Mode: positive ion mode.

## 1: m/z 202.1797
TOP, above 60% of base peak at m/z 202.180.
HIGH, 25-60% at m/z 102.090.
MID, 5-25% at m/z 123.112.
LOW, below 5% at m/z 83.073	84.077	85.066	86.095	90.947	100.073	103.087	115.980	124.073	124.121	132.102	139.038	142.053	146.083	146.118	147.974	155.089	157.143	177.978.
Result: Tentative composition C11H24NO2+. This spectrum alone may not be enough to confirm it. Observed at 33 s.

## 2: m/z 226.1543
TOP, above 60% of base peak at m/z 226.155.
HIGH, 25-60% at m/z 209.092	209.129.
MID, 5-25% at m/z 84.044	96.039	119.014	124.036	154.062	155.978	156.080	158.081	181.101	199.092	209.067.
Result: Tentative composition C11H20N3O2+. This scan alone may not settle the call. Observed at 33 s.

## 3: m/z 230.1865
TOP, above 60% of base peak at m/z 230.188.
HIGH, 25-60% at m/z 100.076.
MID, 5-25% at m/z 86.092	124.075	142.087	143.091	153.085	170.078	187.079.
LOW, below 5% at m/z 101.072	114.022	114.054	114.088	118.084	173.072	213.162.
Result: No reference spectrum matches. Candidate ion formulas, none certain: C11H24N3O2+ (score 0.49, explains 28%). Fragments with one fitting formula: 114.054 C5H8NO2+, 100.076 C5H10NO+. Observed at 37 s.

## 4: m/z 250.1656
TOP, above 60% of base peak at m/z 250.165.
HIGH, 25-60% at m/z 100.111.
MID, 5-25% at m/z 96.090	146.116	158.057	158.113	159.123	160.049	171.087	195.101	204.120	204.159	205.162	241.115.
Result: Ion formula C11H24NO5+; adduct and structure open. This scan alone may not settle the call. Observed at 41 s.

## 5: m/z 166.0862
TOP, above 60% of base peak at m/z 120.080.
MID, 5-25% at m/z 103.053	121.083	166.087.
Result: [M+H]+ of C9H11NO2, probably Phenylalanine, NC(Cc1ccccc1)C(=O)O. Class: Carboxylic acids and derivatives. This scan alone may not settle the call. Observed at 49 s.
Ranked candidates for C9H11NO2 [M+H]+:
  Phenylalanine, NC(Cc1ccccc1)C(=O)O (0.86)
  something else (0.14)
Fragment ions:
  120.080: C8H10N+ phenylalanine immonium
  166.087: precursor

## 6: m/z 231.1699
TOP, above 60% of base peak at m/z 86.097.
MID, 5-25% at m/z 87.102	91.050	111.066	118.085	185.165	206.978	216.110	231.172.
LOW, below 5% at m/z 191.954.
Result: [M+H]+ of C11H22N2O3; a weak lead is H-Ile-Val-OH, CCC(C)C(N)C(=O)NC(C(=O)O)C(C)C or something close to it. Class: Carboxylic acids and derivatives. Observed at 52 s.
Ranked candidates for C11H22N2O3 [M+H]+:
  H-Ile-Val-OH, CCC(C)C(N)C(=O)NC(C(=O)O)C(C)C (0.49)
  Leucylvaline, CC(C)CC(N)C(=O)NC(C(=O)O)C(C)C (0.06)
  something else (0.45)
Fragment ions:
  86.097: C5H12N+
  91.050: C2H7N2O2+
  118.085: C5H12NO2+
  185.165: C10H21N2O+
  231.172: precursor

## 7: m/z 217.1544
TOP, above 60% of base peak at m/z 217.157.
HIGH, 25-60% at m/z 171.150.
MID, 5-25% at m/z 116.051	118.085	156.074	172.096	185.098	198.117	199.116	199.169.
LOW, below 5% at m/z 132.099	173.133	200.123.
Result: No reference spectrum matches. No confident formula. Mass differences fit C2H7N to 172.096, CH2O2 to 171.150. Fragments with one fitting formula: 171.150 C9H19N2O+. Observed at 65 s.

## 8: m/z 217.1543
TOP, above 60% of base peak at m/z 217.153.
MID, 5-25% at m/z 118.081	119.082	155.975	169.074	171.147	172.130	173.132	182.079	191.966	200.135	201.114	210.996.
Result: Tentative composition C10H21N2O3+. This scan alone may not settle the call. Observed at 67 s.

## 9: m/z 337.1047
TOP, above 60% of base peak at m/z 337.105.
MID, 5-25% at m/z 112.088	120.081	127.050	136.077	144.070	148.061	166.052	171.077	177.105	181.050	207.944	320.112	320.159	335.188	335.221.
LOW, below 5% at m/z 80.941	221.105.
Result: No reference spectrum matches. No confident formula. Fragments with one fitting formula: 148.061 C6H6N5+, 127.050 C5H7N2O2+, 120.081 C8H10N+. Commonly read as 120.081 (phenylalanine immonium), though other structures fit. Observed at 69 s.

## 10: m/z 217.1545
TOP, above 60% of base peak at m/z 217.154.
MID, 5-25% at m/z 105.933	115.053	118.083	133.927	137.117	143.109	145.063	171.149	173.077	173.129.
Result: Tentative composition C10H21N2O3+. This scan alone may not settle the call. Observed at 70 s.

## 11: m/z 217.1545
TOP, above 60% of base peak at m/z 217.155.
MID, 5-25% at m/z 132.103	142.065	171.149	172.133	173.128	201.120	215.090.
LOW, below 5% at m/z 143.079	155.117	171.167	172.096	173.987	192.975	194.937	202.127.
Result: Tentative composition C10H21N2O3+. This scan alone may not settle the call. Observed at 73 s.
Fragment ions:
  132.103: C6H14NO2+
  155.117: C8H15N2O+
  171.149: C9H19N2O+
  172.096: C8H14NO3+
  172.133: C9H18NO2+
  173.128: C8H17N2O2+
  217.155: precursor

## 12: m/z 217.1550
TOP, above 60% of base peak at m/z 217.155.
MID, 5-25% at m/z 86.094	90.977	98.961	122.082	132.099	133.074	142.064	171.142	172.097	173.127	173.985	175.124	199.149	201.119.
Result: Tentative composition C10H21N2O3+. This scan alone may not settle the call. Observed at 75 s.

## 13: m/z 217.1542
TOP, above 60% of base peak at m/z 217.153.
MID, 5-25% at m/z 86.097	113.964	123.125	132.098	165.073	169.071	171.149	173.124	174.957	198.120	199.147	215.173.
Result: Tentative composition C10H21N2O3+. This scan alone may not settle the call. Observed at 76 s.

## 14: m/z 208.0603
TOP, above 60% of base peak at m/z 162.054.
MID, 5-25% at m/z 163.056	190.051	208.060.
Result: Ion C10H10NO4+, likely [M+H]+ of C10H9NO4; structure open. This scan alone may not settle the call. Observed at 89 s.
Fragment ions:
  162.054: C9H8NO2+
  208.060: precursor

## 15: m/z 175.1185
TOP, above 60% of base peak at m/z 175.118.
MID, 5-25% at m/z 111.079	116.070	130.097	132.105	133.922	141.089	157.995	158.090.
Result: Tentative composition C6H15N4O2+. Observed at 91 s.

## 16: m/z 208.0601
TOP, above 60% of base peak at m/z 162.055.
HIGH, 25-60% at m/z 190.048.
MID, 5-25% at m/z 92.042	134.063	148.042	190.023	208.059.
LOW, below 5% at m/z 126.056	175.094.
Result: Ion C10H10NO4+, likely [M+H]+ of C10H9NO4; structure open. This scan alone may not settle the call. Observed at 91 s.
Fragment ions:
  162.055: C9H8NO2+
  208.059: precursor

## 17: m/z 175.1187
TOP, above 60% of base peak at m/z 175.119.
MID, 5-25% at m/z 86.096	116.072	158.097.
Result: Tentative composition C6H15N4O2+. Observed at 92 s.

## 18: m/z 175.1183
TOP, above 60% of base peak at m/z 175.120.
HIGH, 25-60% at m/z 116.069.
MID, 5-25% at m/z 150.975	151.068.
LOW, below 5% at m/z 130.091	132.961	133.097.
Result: Tentatively Arginine, NC(N)=NCCCC(N)C(=O)O (C6H14N4O2, [M+H]+). Class: Carboxylic acids and derivatives. This scan alone may not settle the call. Observed at 94 s.
Ranked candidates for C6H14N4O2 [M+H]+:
  Arginine, NC(N)=NCCCC(N)C(=O)O (0.62)
  something else (0.38)
Fragment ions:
  133.097: C5H13N2O2+
  175.120: precursor

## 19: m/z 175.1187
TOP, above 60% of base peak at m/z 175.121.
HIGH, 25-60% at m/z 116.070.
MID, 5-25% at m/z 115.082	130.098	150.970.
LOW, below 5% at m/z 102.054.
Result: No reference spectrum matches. Candidate ion formulas, none certain: C6H15N4O2+ (score 0.22, explains 74%). Mass differences fit CH3NO to 130.098. Fragments with one fitting formula: 116.070 C5H10NO2+. Observed at 96 s.

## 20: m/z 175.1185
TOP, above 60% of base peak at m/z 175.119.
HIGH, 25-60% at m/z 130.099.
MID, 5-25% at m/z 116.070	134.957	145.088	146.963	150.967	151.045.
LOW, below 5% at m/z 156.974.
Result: Tentative composition C6H15N4O2+. Observed at 100 s.

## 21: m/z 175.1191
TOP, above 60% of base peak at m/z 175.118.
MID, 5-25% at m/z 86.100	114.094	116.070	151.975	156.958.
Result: Tentative composition C6H15N4O2+. Observed at 104 s.

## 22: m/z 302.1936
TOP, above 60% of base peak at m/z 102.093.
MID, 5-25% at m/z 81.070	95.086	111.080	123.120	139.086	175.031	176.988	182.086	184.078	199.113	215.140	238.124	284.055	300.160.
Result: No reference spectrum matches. No confident formula. Fragments with one fitting formula: 95.086 C7H11+, 81.070 C6H9+. Observed at 120 s.
